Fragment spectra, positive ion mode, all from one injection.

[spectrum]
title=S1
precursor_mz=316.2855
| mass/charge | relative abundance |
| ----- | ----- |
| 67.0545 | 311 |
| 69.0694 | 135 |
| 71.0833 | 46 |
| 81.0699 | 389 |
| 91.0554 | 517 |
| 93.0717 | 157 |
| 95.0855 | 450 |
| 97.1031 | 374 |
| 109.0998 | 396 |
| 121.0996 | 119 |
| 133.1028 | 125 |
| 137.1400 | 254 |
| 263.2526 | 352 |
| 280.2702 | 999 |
Tentative composition C18H38NO3+. Elutes at 402 s.

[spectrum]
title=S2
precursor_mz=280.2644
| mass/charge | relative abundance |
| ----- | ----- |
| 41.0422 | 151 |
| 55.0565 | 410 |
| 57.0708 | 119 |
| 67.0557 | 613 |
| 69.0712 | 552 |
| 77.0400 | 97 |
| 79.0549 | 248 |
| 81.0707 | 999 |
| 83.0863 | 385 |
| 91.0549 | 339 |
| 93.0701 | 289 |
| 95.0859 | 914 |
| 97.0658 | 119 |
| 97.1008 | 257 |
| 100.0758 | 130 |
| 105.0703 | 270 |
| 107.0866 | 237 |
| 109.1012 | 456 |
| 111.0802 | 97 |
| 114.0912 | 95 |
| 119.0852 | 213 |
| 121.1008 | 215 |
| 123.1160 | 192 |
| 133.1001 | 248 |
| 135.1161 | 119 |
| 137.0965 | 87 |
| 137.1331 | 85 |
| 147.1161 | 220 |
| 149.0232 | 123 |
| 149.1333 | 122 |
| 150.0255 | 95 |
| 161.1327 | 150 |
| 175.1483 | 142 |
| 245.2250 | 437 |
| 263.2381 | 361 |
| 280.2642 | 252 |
Composition C18H34NO+; not identified further. Class: Fatty Acyls. Elutes at 406 s.
Peak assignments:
- 57.0708 C4H9+
- 69.0712 C5H9+
- 79.0549 C6H7+
- 81.0707 C6H9+
- 83.0863 C6H11+
- 91.0549 C7H7+
- 93.0701 C7H9+
- 95.0859 C7H11+
- 97.0658 C6H9O+
- 97.1008 C7H13+
- 100.0758 C5H10NO+
- 105.0703 C8H9+
- 107.0866 C8H11+
- 109.1012 C8H13+
- 111.0802 C7H11O+
- 114.0912 C6H12NO+
- 119.0852 C9H11+
- 121.1008 C9H13+
- 123.1160 C9H15+
- 133.1001 C10H13+
- 135.1161 C10H15+
- 137.0965 C9H13O+
- 137.1331 C10H17+
- 147.1161 C11H15+
- 149.1333 C11H17+
- 245.2250 C18H29+
- 263.2381 C18H31O+
- 280.2642 C18H34NO+ precursor

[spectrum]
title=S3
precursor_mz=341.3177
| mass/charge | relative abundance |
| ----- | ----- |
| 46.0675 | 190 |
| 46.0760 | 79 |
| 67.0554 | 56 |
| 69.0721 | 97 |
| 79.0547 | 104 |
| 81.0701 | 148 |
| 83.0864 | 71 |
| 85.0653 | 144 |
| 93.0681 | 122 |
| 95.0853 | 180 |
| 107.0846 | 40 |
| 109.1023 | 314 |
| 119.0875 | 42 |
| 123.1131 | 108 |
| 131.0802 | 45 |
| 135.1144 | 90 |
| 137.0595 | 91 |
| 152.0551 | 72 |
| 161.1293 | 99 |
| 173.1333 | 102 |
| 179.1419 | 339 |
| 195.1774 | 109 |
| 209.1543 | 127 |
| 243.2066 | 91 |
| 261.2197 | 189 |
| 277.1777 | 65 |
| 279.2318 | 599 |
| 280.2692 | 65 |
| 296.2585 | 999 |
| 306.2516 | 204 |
Likely CC(C)CCC(CC(=O)NCCCN(C)C)C1CCOC(C)(C)C1 (C20H40N2O2, [M+H]+). Elutes at 406 s.
Candidates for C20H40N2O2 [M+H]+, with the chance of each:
- CC(C)CCC(CC(=O)NCCCN(C)C)C1CCOC(C)(C)C1 71%
- not listed 29%
Peak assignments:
- 67.0554 C5H7+
- 79.0547 C6H7+
- 81.0701 C6H9+
- 83.0864 C6H11+
- 85.0653 C5H9O+
- 95.0853 C7H11+
- 107.0846 C8H11+
- 109.1023 C8H13+
- 137.0595 C8H9O2+
- 161.1293 C7H17N2O2+
- 173.1333 C13H17+
- 179.1419 C12H19O+
- 243.2066 C13H27N2O2+
- 296.2585 C18H34NO2+

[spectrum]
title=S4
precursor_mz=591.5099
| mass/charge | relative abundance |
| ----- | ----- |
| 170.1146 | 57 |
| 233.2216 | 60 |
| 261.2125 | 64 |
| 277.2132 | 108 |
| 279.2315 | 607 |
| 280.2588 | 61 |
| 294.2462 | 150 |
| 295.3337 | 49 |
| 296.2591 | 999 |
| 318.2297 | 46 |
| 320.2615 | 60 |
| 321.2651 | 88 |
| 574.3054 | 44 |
Tentative composition C36H67N2O4+. Another ion of the same compound would help confirm this. Elutes at 406 s.
Peak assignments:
- 233.2216 C12H29N2O2+
- 277.2132 C13H29N2O4+
- 279.2315 C18H31O2+
- 295.3337 C21H43+
- 296.2591 C18H34NO2+

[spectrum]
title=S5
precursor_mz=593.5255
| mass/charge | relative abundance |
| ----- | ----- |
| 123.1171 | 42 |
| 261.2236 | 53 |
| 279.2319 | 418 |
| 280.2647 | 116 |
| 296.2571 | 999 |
Ranked ion formulas (unconfirmed): C36H69N2O4+, score 0.51. Under C36H69N2O4+: fragments: 296.2571 C18H34NO2+, 280.2647 C18H34NO+, 279.2319 C18H31O2+, 123.1171 C9H15+. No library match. Elutes at 406 s.

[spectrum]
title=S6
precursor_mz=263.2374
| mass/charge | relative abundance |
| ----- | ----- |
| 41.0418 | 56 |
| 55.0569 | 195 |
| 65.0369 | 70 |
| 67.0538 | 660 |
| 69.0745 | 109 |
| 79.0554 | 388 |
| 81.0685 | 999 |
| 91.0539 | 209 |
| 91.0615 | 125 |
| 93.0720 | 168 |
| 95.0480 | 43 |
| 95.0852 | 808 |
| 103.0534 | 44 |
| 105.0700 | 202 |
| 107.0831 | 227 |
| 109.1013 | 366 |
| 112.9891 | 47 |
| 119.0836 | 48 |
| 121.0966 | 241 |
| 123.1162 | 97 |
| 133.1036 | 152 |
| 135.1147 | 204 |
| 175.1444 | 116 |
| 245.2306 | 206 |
Fragments with one fitting formula: 109.1013 C8H13+, 105.0700 C8H9+, 95.0852 C7H11+, 91.0539 C7H7+, 79.0554 C6H7+, 67.0538 C5H7+. Commonly read as 91.0539 (benzyl or tropylium), though other structures fit. Formula: undetermined. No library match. Elutes at 406 s.

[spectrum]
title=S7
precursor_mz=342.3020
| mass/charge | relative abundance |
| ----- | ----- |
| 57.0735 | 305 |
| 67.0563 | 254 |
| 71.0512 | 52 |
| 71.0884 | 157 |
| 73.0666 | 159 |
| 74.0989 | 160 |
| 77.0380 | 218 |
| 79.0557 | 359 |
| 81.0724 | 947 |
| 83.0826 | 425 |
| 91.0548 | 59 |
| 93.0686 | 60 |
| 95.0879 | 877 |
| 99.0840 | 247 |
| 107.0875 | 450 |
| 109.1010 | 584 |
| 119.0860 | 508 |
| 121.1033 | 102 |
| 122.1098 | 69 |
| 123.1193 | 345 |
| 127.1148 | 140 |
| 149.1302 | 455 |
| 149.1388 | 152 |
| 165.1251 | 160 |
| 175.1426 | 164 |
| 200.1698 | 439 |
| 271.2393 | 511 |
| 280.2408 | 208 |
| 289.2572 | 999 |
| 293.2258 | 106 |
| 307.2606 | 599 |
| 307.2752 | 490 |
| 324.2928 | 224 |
Tentative composition C20H40NO3+. Some main peaks are unassigned, so the spectrum may be mixed. Elutes at 406 s.

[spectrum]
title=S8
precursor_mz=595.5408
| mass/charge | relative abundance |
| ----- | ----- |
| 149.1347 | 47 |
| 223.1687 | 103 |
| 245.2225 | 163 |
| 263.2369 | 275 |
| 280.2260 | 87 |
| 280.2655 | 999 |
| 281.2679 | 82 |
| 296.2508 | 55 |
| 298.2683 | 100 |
Tentative composition C36H71N2O4+. Elutes at 406 s.
Peak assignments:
- 223.1687 C14H23O2+
- 245.2225 C13H29N2O2+
- 263.2369 C18H31O+
- 280.2260 C17H30NO2+
- 280.2655 C18H34NO+

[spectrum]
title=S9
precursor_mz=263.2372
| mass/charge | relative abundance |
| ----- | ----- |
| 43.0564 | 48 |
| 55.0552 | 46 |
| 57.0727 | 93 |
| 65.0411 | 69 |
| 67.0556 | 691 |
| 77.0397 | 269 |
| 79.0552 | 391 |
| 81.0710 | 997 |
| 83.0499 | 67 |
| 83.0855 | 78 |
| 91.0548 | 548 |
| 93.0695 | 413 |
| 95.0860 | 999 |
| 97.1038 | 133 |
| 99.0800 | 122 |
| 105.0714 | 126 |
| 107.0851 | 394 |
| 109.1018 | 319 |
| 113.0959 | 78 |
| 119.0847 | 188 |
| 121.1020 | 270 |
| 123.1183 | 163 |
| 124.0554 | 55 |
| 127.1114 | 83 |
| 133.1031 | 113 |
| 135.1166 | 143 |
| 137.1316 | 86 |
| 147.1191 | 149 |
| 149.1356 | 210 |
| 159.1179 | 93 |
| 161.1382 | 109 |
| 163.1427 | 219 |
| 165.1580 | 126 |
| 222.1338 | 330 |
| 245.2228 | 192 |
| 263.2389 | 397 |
Ion C18H31O+, likely [M+H]+ of C18H30O; structure open. Elutes at 408 s.
Candidates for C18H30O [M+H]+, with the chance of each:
- 4-(4-cyclohexylcyclohexyl)cyclohexan-1-one, O=C1CCC(C2CCC(C3CCCCC3)CC2)CC1 7%
- CC12CCCC1C1CCC3(O)CCCCC3C1CC2 7%
- CC12CCCC1C1CCC3CCOCC3(C)C1CC2 5%
- CC12CCCC(O)(C1)C1CC3(CCCCC3)C1CC2 5%
- not listed 76%
Peak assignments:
- 55.0552 C4H7+
- 77.0397 C6H5+
- 79.0552 C6H7+
- 81.0710 C6H9+
- 83.0499 C5H7O+
- 83.0855 C6H11+
- 91.0548 C7H7+
- 93.0695 C7H9+
- 95.0860 C7H11+
- 99.0800 C6H11O+
- 107.0851 C8H11+
- 109.1018 C8H13+
- 113.0959 C7H13O+
- 119.0847 C9H11+
- 121.1020 C9H13+
- 127.1114 C8H15O+
- 135.1166 C10H15+
- 137.1316 C10H17+
- 263.2389 C18H31O+ precursor

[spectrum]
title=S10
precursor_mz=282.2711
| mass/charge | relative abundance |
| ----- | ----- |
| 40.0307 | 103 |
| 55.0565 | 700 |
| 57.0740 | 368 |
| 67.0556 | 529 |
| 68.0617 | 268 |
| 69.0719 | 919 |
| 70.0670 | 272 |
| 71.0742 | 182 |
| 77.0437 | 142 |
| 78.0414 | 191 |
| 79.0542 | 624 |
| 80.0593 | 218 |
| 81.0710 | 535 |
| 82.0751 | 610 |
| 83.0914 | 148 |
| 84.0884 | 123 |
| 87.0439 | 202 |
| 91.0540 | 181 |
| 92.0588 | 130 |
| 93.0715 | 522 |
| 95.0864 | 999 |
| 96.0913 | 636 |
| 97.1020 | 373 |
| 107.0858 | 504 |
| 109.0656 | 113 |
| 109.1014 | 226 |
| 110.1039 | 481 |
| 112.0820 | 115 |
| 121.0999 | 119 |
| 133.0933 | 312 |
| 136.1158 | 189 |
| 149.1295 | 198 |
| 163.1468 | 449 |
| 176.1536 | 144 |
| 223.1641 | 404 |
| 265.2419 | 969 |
Fragments with one fitting formula: 81.0710 C6H9+, 79.0542 C6H7+. Formula: undetermined. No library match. Elutes at 408 s.

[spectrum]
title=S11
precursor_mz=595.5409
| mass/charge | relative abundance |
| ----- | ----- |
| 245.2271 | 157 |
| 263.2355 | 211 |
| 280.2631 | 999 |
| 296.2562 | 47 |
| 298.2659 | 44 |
Tentative composition C36H71N2O4+. Elutes at 408 s.
Peak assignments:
- 245.2271 C18H29+
- 263.2355 C18H31O+
- 280.2631 C18H34NO+
- 296.2562 C18H34NO2+

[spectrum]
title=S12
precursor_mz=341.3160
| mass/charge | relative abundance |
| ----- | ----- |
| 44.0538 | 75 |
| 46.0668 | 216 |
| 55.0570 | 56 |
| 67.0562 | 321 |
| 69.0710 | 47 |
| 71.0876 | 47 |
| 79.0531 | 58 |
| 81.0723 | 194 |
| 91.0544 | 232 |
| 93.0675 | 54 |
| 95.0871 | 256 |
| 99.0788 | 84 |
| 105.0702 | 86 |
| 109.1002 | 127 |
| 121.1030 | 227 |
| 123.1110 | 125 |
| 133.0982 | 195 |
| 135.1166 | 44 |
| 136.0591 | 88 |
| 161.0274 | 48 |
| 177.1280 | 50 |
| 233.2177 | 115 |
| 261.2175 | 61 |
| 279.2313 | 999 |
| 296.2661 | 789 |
Tentative composition C20H41N2O2+. This scan alone may not settle the call. Some main peaks are unassigned, so the spectrum may be mixed. Elutes at 409 s.

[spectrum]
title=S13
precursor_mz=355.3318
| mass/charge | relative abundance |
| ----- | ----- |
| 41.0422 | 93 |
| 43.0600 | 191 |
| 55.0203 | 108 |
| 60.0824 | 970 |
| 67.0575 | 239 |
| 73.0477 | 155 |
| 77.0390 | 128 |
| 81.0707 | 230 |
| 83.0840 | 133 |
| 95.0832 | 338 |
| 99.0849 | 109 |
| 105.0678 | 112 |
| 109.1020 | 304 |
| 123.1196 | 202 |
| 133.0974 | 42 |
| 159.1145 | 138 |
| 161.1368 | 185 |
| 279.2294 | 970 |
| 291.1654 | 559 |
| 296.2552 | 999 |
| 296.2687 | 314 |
Tentative composition C21H43N2O2+. Some main peaks are unassigned, so the spectrum may be mixed. Elutes at 409 s.

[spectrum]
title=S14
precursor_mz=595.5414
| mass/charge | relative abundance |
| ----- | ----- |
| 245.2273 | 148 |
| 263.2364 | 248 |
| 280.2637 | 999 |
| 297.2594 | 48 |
Tentative composition C36H71N2O4+. Elutes at 410 s.
Peak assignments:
- 245.2273 C18H29+
- 263.2364 C18H31O+
- 280.2637 C18H34NO+
- 297.2594 C22H33+

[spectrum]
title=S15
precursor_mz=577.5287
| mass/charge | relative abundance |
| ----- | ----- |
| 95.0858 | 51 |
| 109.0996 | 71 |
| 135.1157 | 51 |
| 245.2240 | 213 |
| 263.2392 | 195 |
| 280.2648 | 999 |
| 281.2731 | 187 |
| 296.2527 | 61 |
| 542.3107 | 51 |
Tentative composition C36H69N2O3+. Elutes at 413 s.
Peak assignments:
- 95.0858 C7H11+
- 135.1157 C10H15+
- 245.2240 C13H29N2O2+
- 280.2648 C18H34NO+

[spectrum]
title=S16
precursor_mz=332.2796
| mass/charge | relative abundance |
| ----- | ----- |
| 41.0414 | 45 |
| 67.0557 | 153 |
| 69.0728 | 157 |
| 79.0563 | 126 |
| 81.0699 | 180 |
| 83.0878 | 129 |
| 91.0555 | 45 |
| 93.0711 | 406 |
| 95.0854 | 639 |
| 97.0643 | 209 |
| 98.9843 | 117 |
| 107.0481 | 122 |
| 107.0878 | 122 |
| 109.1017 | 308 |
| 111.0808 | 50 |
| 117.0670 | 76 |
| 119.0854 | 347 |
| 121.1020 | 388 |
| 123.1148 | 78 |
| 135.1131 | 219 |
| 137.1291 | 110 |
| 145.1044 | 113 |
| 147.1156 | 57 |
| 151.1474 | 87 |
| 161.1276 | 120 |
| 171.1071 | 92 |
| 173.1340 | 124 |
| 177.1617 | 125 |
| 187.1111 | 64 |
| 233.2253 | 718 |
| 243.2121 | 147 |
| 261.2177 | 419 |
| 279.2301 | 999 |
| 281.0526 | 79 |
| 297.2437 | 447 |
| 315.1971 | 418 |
Ion C18H38NO4+, likely [M+NH4]+ of C18H34O4; structure open. Elutes at 415 s.
Candidates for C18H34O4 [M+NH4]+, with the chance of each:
- 18-hydroxy-(9,10)-epoxy-octadecanoate, O=C(O)CCCCCCCC1OC1CCCCCCCCO 7%
- 8,9-dimethylhexadecanedioic acid, CC(CCCCCCC(=O)O)C(C)CCCCCCC(=O)O 5%
- 8-hydroxy-8-(3-octyloxiran-2-yl)octanoic acid, CCCCCCCCC1OC1C(O)CCCCCCC(=O)O 3%
- not listed 85%
Peak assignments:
- 81.0699 C6H9+
- 93.0711 C7H9+
- 95.0854 C7H11+
- 97.0643 C6H9O+
- 107.0481 C7H7O+
- 109.1017 C8H13+
- 111.0808 C7H11O+
- 119.0854 C9H11+
- 121.1020 C9H13+
- 147.1156 C11H15+
- 151.1474 C11H19+
- 233.2253 C17H29+
- 243.2121 C18H27+
- 279.2301 C18H31O2+
- 297.2437 C18H33O3+

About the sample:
Source given for the study: unidentified soil organisms
Mass spectrometer: TripleTOF 5600
Method: positive mode, TripleTOF 5600
Material: soil
Data set: Nitrogen deposition soil samples
MassIVE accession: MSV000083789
